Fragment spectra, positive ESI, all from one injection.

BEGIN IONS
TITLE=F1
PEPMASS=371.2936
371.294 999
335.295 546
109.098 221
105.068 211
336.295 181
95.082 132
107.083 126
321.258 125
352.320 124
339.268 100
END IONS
Neutral losses: CH4O to 339.268. Main product ions: 339.268 C24H35O+, 321.258 C24H33+, 105.068 C8H9+. Best ion formula, uncertain: C25H39O2+. Observed at 1523 s.

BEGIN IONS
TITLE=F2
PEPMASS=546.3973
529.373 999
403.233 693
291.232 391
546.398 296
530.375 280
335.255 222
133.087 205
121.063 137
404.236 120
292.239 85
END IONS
Neutral losses: NH3 to 529.373. Main product ions: 529.373 C29H53O8+, 403.233 C20H35O8+, 291.232 C19H31O2+, 121.063 C8H9O+. C29H56NO8+; most likely C29H52O8 as [M+NH4]+. No structure assigned. Class: Benzene and substituted derivatives. Observed at 1546 s.
Chance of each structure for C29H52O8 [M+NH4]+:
CCCCCCC(C)(C)c1ccc(OCCOCCOCCOCCOCCOCCOCCO)cc1 0.08
CCCCCCCCCc1ccc(OCCOCCOCCOCCOCCOCCOCCO)cc1 0.05
something else 0.87

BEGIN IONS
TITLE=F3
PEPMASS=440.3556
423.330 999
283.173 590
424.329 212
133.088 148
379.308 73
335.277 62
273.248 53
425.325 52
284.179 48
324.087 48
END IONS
Neutral losses: NH3 to 423.330. Best ion formula, uncertain: C22H50NO7+. Class: Organooxygen compounds. Observed at 1418 s.

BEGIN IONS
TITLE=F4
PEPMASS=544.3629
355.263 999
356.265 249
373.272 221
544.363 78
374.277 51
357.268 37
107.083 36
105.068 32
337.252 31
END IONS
C32H50NO6+; most likely C32H46O6 as [M+NH4]+. No structure assigned. Class: Steroids and steroid derivatives. Observed at 1425 s.

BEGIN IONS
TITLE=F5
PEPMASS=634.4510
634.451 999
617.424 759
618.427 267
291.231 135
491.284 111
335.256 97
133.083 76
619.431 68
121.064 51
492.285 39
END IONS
Neutral losses: NH3 to 617.424. [M+NH4]+ of C33H60O10; best candidate, uncertain: Nonoxynol-9, CCCCCCCCCc1ccc(OCCOCCOCCOCCOCCOCCOCCOCCOCCO)cc1. Observed at 1531 s.
Chance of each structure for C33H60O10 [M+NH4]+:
Nonoxynol-9, CCCCCCCCCc1ccc(OCCOCCOCCOCCOCCOCCOCCOCCOCCO)cc1 0.53
CCC(C)CCC(CC)c1ccc(OCCOCCOCCOCCOCCOCCOCCOCCOCCO)cc1 0.08
CCC(C)CC(C)(CC)c1ccc(OCCOCCOCCOCCOCCOCCOCCOCCOCCO)cc1 0.07
CCCCCCC(C)(C)c1ccc(OCCOCCOCCOCCOCCOCCOCCOCCOCCO)cc1 0.03
something else 0.29

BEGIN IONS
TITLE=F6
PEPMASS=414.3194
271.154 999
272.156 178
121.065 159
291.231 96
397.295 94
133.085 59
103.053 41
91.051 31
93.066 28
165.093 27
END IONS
[M+NH4]+ of C23H40O5; a weak lead is CCCCCCC(C)(C)c1ccc(OCCOCCOCCOCCO)cc1 or something close to it. Observed at 1561 s.
Chance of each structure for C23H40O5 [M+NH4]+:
CCCCCCC(C)(C)c1ccc(OCCOCCOCCOCCO)cc1 0.41
something else 0.59

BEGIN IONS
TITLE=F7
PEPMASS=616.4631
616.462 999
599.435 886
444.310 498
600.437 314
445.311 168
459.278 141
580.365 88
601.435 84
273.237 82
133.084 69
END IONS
Neutral losses: NH3 to 599.435. C30H66NO11+; most likely C30H62O11 as [M+NH4]+. No structure assigned. Class: Organooxygen compounds. This scan alone may not settle the call. Observed at 1400 s.
Chance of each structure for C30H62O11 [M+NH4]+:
CCCCCCCCCCOCCOCCOCCOCCOCCOCCOCCOCCOCCOCCO 0.43
something else 0.57

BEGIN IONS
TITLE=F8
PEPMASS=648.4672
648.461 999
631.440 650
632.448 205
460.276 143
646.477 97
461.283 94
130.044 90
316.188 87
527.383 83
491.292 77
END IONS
Neutral losses: NH3 to 631.440. C34H66NO10+; most likely C34H62O10 as [M+NH4]+. No structure assigned. This scan alone may not settle the call. Observed at 1582 s.
Chance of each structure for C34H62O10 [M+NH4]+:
CCCCCCCCCCc1ccc(OCCOCCOCCOCCOCCOCCOCCOCCOCCO)cc1 (in silico) 0.13
CCC(C)(C)c1ccc(OCCOCCOCCOCCOCCOCCOCCOCCOCCO)c(C(C)(C)CC)c1 0.06
something else 0.81

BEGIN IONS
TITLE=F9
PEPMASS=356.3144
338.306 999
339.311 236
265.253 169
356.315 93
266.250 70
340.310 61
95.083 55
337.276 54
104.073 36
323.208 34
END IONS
Neutral losses: H2O to 338.306, C3H9NO2 to 265.253. C21H42NO3+; most likely C21H41NO3 as [M+H]+. No structure assigned. Observed at 1364 s.

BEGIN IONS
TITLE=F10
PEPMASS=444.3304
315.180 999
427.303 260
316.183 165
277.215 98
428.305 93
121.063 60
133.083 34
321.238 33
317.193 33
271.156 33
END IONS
Neutral losses: NH3 to 427.303. Likely CC(C)(C)CC(C)(C)c1ccc(OCCOCCOCCOCCOCCO)cc1 (C24H42O6, [M+NH4]+). Observed at 1441 s.
Chance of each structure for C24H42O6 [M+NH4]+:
CC(C)(C)CC(C)(C)c1ccc(OCCOCCOCCOCCOCCO)cc1 0.73
something else 0.27

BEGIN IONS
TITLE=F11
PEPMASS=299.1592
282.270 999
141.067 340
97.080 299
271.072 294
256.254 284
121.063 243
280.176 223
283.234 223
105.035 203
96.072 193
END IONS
Best ion formula, uncertain: C12H28O6P+. May be an in-source fragment. Some main peaks are unassigned, so the spectrum may be mixed. Observed at 1455 s.

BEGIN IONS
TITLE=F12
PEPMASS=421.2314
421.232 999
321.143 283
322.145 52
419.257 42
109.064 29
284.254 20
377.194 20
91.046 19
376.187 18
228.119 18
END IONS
Likely Tri(butoxyethyl)phosphate, CCCCOCCOP(=O)(OCCOCCCC)OCCOCCCC or a close isomer (C18H39O7P, [M+Na]+). Class: Organic phosphoric acids and derivatives. This ion alone may not settle the call. Observed at 1455 s.

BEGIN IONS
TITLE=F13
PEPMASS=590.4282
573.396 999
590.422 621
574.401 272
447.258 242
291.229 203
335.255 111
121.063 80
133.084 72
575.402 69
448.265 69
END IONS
Main product ions: 573.396 C31H57O9+, 447.258 C22H39O9+, 291.229 C19H31O2+, 121.063 C8H9O+. Best ion formula, uncertain: C31H60NO9+. Observed at 1510 s.
Chance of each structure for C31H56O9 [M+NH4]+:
CCCCCCCCCc1ccc(OCCOCCOCCOCCOCCOCCOCCOCCO)cc1 0.13
CCCCCCC(C)(C)c1ccc(OCCOCCOCCOCCOCCOCCOCCOCCO)cc1 0.07
something else 0.80

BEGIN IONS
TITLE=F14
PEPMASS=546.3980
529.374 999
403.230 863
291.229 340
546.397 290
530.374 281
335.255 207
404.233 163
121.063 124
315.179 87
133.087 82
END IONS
Neutral losses: NH3 to 529.374. Fragments: 529.374 C29H53O8+, 403.230 C20H35O8+, 291.229 C19H31O2+. C29H56NO8+; most likely C29H52O8 as [M+NH4]+. No structure assigned. Class: Benzene and substituted derivatives. Observed at 1535 s.
Chance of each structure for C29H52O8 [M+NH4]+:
CCCCCCC(C)(C)c1ccc(OCCOCCOCCOCCOCCOCCOCCO)cc1 0.08
CCCCCCCCCc1ccc(OCCOCCOCCOCCOCCOCCOCCO)cc1 0.05
something else 0.87

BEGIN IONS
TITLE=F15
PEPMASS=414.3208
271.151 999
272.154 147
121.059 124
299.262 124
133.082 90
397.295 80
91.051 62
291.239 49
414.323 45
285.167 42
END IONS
C23H44NO5+; most likely C23H40O5 as [M+NH4]+. No structure assigned. This scan alone may not settle the call. Observed at 1548 s.
Chance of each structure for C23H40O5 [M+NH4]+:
CCCCCCC(C)(C)c1ccc(OCCOCCOCCOCCO)cc1 0.33
something else 0.67

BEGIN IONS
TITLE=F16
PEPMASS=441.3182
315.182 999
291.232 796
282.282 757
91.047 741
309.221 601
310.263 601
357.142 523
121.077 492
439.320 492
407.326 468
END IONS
Best ion formula, uncertain: C25H45O6+. This ion alone may not settle the call. Some main peaks are unassigned, so the spectrum may be mixed. Observed at 1556 s.

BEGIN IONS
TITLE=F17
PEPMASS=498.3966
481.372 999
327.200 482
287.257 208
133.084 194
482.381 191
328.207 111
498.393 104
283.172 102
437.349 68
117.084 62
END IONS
Neutral losses: NH3 to 481.372. C25H56NO8+; most likely C25H52O8 as [M+NH4]+. No structure assigned. Observed at 1524 s.
Chance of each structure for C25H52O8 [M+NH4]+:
CCCCCCCCCCCOCCOCCOCCOCCOCCOCCOCCO 0.49
something else 0.51

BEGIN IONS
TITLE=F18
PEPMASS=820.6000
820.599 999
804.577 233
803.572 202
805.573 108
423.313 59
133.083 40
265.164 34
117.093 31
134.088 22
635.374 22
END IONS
Neutral losses: NH3 to 803.572. Observed at 1585 s.

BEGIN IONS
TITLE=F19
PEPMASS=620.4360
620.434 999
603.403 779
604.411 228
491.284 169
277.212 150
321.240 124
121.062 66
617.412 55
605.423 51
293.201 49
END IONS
[M+NH4]+ of C32H58O10; a weak lead is Igepal CA, CC(C)(C)CC(C)(C)c1ccc(OCCOCCOCCOCCOCCOCCOCCOCCOCCO)cc1 or something close to it. Observed at 1422 s.
Chance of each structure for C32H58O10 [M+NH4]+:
Igepal CA, CC(C)(C)CC(C)(C)c1ccc(OCCOCCOCCOCCOCCOCCOCCOCCOCCO)cc1 0.50
something else 0.50

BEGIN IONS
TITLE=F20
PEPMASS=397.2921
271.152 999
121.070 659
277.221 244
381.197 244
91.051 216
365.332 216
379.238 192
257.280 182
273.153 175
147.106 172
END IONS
Composition C23H41O5+; not identified further. This ion alone may not settle the call. Observed at 1560 s.

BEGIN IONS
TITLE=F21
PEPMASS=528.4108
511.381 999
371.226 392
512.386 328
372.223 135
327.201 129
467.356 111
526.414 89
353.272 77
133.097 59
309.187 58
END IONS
Neutral losses: NH3 to 511.381. C26H58NO9+; most likely C26H54O9 as [M+NH4]+. No structure assigned. Class: Organooxygen compounds. This scan alone may not settle the call. Observed at 1406 s.
Chance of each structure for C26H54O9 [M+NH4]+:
CCCCCCCCCCOCCOCCOCCOCCOCCOCCOCCOCCO 0.39
CC(C)CCCCCCCOCCOCCOCCOCCOCCOCCOCCOCCO 0.04
CCCCCC(CCC)COCCOCCOCCOCCOCCOCCOCCOCCO 0.04
something else 0.53

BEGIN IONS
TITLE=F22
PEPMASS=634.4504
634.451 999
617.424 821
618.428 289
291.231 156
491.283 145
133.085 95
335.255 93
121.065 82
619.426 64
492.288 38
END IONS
Neutral losses: NH3 to 617.424. [M+NH4]+ of C33H60O10; best candidate, uncertain: Nonoxynol-9, CCCCCCCCCc1ccc(OCCOCCOCCOCCOCCOCCOCCOCCOCCO)cc1. Observed at 1534 s.
Chance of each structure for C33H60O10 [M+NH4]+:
Nonoxynol-9, CCCCCCCCCc1ccc(OCCOCCOCCOCCOCCOCCOCCOCCOCCO)cc1 0.53
CCC(C)CCC(CC)c1ccc(OCCOCCOCCOCCOCCOCCOCCOCCOCCO)cc1 0.08
CCC(C)CC(C)(CC)c1ccc(OCCOCCOCCOCCOCCOCCOCCOCCOCCO)cc1 0.07
CCCCCCC(C)(C)c1ccc(OCCOCCOCCOCCOCCOCCOCCOCCOCCO)cc1 0.03
something else 0.29

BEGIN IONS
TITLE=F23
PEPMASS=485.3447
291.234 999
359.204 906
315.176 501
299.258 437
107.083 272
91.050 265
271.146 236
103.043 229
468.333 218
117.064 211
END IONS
Composition C27H49O7+; not identified further. This ion alone may not settle the call. Some main peaks are unassigned, so the spectrum may be mixed. Observed at 1555 s.

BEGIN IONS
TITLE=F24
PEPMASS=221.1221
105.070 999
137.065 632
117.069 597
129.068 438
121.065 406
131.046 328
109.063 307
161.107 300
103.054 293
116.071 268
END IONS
No confident match or formula. Observed at 1412 s.

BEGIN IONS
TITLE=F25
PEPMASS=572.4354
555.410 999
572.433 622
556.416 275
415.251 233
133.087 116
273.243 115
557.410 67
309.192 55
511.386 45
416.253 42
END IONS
Neutral losses: NH3 to 555.410. C28H62NO10+; most likely C28H58O10 as [M+NH4]+. No structure assigned. Class: Organooxygen compounds. Observed at 1403 s.
Chance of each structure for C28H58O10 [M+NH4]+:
CCCCCCCCCCOCCOCCOCCOCCOCCOCCOCCOCCOCCO 0.49
CC(C)CCCCCCCOCCOCCOCCOCCOCCOCCOCCOCCOCCO 0.04
something else 0.47

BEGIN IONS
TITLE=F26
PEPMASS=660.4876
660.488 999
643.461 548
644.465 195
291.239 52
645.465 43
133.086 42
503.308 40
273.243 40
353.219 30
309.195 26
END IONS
Neutral losses: NH3 to 643.461. [M+NH4]+ of C32H66O12; a weak lead is CCCCCCCCCCOCCOCCOCCOCCOCCOCCOCCOCCOCCOCCOCCO or something close to it. Class: Organooxygen compounds. Observed at 1394 s.
Chance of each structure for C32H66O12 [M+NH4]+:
CCCCCCCCCCOCCOCCOCCOCCOCCOCCOCCOCCOCCOCCOCCO 0.56
something else 0.44

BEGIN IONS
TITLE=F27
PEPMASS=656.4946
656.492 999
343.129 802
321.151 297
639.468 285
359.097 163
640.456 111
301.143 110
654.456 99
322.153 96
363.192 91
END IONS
Neutral losses: NH3 to 639.468. Candidate ion formulas, none certain: C39H66N3O5+ (score 0.32, explains 79%). Observed at 1513 s.

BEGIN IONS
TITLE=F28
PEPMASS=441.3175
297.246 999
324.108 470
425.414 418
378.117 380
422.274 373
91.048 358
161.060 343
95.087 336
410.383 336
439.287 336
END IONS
Best ion formula, uncertain: C25H45O6+. This ion alone may not settle the call. Some main peaks are unassigned, so the spectrum may be mixed. Observed at 1543 s.

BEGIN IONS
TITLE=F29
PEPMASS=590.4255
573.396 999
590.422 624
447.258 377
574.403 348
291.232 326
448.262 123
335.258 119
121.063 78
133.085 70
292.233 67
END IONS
Neutral losses: NH3 to 573.396. Fragments: 573.396 C31H57O9+, 447.258 C22H39O9+. Best ion formula, uncertain: C31H60NO9+. Observed at 1529 s.
Chance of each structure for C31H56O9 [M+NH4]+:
CCCCCCCCCc1ccc(OCCOCCOCCOCCOCCOCCOCCOCCO)cc1 0.13
CCCCCCC(C)(C)c1ccc(OCCOCCOCCOCCOCCOCCOCCOCCO)cc1 0.07
something else 0.80

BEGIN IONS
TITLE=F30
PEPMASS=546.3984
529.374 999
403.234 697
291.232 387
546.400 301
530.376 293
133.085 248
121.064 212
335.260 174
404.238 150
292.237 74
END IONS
Neutral losses: NH3 to 529.374. C29H56NO8+; most likely C29H52O8 as [M+NH4]+. No structure assigned. Class: Benzene and substituted derivatives. Observed at 1549 s.
Chance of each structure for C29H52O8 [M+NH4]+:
CCCCCCC(C)(C)c1ccc(OCCOCCOCCOCCOCCOCCOCCO)cc1 0.08
CCCCCCCCCc1ccc(OCCOCCOCCOCCOCCOCCOCCO)cc1 0.05
something else 0.87

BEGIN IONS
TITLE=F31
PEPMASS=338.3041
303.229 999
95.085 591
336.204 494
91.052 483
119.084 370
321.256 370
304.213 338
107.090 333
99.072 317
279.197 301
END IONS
Best ion formula, uncertain: C21H40NO2+. This ion alone may not settle the call. Some main peaks are unassigned, so the spectrum may be mixed. Observed at 1363 s.

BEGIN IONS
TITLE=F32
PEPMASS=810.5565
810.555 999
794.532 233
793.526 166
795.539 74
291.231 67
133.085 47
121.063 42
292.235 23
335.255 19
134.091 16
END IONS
Neutral losses: NH3 to 793.526. Peaks explained: 793.526 C41H77O14+, 291.231 C19H31O2+, 133.085 C6H13O3+. [M+NH4]+ of C41H76O14; best candidate, uncertain: CCCCCCCCCc1ccc(OCCOCCOCCOCCOCCOCCOCCOCCOCCOCCOCCOCCOCCO)cc1. Observed at 1511 s.
Chance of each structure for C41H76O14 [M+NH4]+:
CCCCCCCCCc1ccc(OCCOCCOCCOCCOCCOCCOCCOCCOCCOCCOCCOCCOCCO)cc1 0.50
CCC(C)CCC(CC)c1ccc(OCCOCCOCCOCCOCCOCCOCCOCCOCCOCCOCCOCCOCCO)cc1 0.04
something else 0.46

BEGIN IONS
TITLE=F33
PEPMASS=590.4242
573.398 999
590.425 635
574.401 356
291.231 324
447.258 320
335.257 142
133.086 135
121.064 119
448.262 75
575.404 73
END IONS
Neutral losses: NH3 to 573.398. Fragment formulas: 573.398 C31H57O9+, 291.231 C19H31O2+. Best ion formula, uncertain: C31H60NO9+. Observed at 1540 s.
Chance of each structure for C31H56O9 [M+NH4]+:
CCCCCCCCCc1ccc(OCCOCCOCCOCCOCCOCCOCCOCCO)cc1 0.13
CCCCCCC(C)(C)c1ccc(OCCOCCOCCOCCOCCOCCOCCOCCO)cc1 0.07
something else 0.80

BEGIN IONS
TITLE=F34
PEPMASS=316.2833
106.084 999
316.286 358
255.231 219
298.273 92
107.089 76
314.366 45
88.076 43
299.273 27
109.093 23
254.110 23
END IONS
Main product ions: 298.273 C18H36NO2+, 255.231 C16H31O2+, 106.084 C4H12NO2+. Likely N,N-bis(2-hydroxyethyl)tetradecanamide, CCCCCCCCCCCCCC(=O)N(CCO)CCO or a close isomer (C18H37NO3, [M+H]+). Class: Fatty Acyls. Observed at 1401 s.
Chance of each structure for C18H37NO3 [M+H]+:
N,N-bis(2-hydroxyethyl)tetradecanamide, CCCCCCCCCCCCCC(=O)N(CCO)CCO 0.71
something else 0.29

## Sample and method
Species: Bacillus axarquiensis
MS platform: micrOTOF-Q II
Study design: Marine bacteria isolates were grown in A1 liquid medium and extracted with ethyl acetate for molecular networking. Isolates are annotated with insecticidal and cytotoxic activity and origin.
Sample metadata: insecticidal activity class: C; medium: A1 liquid medium; extract: ethyl acetate; material: bacterial culture extract; method: C18 reverse phase, ESI positive, micrOTOF-Q II
Study: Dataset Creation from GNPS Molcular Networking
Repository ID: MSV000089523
